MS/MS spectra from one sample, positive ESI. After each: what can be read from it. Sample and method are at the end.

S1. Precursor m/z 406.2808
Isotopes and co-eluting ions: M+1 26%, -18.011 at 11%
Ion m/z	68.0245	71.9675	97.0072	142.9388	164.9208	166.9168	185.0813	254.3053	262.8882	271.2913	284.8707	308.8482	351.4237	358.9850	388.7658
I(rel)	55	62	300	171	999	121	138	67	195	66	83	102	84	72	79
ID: Best ion formula, uncertain: C20H40NO7+. The call may need more than this one scan. Much of the strong signal is not assigned to this ion. Retention time: 33.8 min. Energy setting: 27.5.

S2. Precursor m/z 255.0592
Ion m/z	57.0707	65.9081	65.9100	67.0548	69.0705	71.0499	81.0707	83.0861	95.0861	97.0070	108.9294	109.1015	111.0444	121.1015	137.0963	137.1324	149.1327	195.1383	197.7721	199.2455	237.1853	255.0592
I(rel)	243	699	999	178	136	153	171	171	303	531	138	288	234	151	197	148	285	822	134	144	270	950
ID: Formula: undetermined. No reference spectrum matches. The spectrum may be mixed. Retention time: 33.8 min. Energy setting: 27.5.

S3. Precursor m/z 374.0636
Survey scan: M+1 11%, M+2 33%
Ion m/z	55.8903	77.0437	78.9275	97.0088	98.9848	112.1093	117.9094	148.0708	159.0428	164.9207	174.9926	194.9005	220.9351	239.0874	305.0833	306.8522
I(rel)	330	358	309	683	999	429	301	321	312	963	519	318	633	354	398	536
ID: Likely inorganic or metal-containing ion. A better scan would help confirm this. Retention time: 33.8 min. Energy setting: 27.5.

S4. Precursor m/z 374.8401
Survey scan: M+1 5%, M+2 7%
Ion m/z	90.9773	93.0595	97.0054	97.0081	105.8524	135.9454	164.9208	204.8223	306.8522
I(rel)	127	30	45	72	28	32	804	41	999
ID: Likely inorganic or metal-containing ion. Retention time: 33.7 min. Energy setting: 27.5.

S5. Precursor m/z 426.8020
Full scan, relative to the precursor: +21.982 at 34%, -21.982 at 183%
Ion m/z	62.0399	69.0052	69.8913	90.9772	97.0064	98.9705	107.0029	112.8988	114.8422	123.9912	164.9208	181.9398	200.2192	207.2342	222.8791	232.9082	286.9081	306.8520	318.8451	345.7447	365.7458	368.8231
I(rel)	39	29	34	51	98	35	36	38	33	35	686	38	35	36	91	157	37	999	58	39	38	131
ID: Likely inorganic or metal-containing ion. Retention time: 33.9 min. Energy setting: 27.5.

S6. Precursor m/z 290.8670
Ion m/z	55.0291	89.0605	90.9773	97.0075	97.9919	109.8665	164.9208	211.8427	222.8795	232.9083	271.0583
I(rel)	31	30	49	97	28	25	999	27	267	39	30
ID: Likely inorganic or metal-containing ion. Retention time: 33.9 min. Energy setting: 27.5.

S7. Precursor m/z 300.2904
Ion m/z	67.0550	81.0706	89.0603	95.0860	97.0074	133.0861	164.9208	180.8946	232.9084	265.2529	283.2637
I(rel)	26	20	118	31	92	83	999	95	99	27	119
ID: Best ion formula, uncertain: C18H38NO2+. Much of the strong signal is not assigned to this ion. The spectrum may be mixed. Retention time: 33.7 min. Energy setting: 27.5.

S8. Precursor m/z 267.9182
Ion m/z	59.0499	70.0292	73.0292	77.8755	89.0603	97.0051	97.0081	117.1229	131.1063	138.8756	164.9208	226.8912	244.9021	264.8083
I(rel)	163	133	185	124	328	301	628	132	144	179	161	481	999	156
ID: Likely inorganic or metal-containing ion. A better scan would help confirm this. The spectrum may be mixed. Retention time: 33.7 min. Energy setting: 27.5.

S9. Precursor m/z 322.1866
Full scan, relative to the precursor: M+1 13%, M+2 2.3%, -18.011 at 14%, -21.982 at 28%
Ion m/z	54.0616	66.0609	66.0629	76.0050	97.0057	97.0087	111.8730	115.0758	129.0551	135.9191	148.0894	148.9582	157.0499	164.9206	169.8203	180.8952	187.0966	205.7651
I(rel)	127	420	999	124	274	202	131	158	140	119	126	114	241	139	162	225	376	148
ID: Fragments with one fitting formula: 129.0551 C6H9O3+, 115.0758 C6H11O2+. Formula: undetermined. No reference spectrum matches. Retention time: 33.9 min. Energy setting: 27.5.

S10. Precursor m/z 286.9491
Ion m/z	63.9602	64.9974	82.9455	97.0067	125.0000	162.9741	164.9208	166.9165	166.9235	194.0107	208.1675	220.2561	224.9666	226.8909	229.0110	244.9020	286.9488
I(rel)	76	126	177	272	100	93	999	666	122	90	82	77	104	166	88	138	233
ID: Likely inorganic or metal-containing ion. The spectrum may be mixed. Retention time: 33.8 min. Energy setting: 27.5.

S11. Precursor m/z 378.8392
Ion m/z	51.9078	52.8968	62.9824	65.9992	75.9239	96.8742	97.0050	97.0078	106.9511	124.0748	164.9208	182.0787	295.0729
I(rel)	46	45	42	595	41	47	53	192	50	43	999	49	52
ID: Likely inorganic or metal-containing ion. A better scan would help confirm this. Retention time: 33.9 min. Energy setting: 27.5.

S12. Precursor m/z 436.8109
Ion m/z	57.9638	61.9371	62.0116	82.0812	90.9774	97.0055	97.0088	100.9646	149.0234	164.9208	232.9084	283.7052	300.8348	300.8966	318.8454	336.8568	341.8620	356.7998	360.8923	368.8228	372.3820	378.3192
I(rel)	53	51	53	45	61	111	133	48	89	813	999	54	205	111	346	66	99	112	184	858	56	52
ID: Likely inorganic or metal-containing ion. The spectrum may be mixed. Retention time: 33.8 min. Energy setting: 27.5.

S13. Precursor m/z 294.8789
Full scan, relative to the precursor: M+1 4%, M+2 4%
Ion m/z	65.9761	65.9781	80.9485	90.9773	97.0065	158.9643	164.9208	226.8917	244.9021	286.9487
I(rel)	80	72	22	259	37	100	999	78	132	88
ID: Likely inorganic or metal-containing ion. Retention time: 33.8 min. Energy setting: 27.5.

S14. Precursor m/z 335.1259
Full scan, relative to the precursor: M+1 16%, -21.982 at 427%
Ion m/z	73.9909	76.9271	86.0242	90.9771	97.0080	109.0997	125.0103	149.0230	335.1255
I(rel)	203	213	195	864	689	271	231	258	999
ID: Composition C19H20NaO4+; not identified further. This ion alone may not settle the call. Much of the strong signal is not assigned to this ion. Retention time: 33.8 min. Energy setting: 27.5.

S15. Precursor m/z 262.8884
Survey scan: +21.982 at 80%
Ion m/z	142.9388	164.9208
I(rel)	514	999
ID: Likely inorganic or metal-containing ion. Retention time: 33.9 min. Energy setting: 27.5.

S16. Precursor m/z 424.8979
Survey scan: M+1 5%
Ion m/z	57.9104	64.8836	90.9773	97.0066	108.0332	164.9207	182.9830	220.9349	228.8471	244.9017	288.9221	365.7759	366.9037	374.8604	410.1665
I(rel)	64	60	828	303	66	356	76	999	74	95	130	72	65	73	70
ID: Likely inorganic or metal-containing ion. A better scan would help confirm this. Retention time: 33.8 min. Energy setting: 27.5.

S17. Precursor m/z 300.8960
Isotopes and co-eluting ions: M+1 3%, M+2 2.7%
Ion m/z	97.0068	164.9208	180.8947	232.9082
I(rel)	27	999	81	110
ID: Likely inorganic or metal-containing ion. Retention time: 33.7 min. Energy setting: 27.5.

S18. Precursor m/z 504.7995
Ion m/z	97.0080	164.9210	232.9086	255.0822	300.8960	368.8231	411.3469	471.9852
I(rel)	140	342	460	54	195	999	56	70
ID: Likely inorganic or metal-containing ion. The spectrum may be mixed. Retention time: 33.6 min. Energy setting: 27.5.

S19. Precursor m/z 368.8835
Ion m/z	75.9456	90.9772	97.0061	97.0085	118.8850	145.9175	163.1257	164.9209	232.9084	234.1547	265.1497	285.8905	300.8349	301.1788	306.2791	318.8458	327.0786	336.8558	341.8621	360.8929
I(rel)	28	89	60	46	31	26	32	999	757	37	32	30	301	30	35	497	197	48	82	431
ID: Likely inorganic or metal-containing ion. The spectrum may be mixed. Retention time: 33.7 min. Energy setting: 27.5.

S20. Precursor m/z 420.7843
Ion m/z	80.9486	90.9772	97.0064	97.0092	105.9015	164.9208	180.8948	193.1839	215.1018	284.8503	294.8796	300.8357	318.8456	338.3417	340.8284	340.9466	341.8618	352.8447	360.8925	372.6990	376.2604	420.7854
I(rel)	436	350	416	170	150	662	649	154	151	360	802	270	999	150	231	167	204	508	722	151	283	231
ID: Likely inorganic or metal-containing ion. The spectrum may be mixed. Retention time: 33.8 min. Energy setting: 27.5.

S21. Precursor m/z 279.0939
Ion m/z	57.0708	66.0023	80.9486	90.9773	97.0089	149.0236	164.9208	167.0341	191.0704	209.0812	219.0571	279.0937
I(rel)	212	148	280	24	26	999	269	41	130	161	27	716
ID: Best ion formula, uncertain: C18H16OP+. Much of the strong signal is not assigned to this ion. The spectrum may be mixed. Retention time: 33.9 min. Energy setting: 27.5.

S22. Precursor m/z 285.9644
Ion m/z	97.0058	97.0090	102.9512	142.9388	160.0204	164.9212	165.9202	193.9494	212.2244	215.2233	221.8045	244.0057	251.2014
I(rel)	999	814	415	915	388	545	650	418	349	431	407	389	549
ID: Likely inorganic or metal-containing ion. A better scan would help confirm this. The spectrum may be mixed. Retention time: 33.8 min. Energy setting: 27.5.

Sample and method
Organism: Homo sapiens
MS platform: Thermo Q Exactive Orbitrap
Run details: extract: ACN phase; treatment: adipogenic differentiation cocktail; strain: TERT-hWA; material: Adipocyte spheroids; time: day 6; method: ACN phase; reversed phase C18; positive mode
Project: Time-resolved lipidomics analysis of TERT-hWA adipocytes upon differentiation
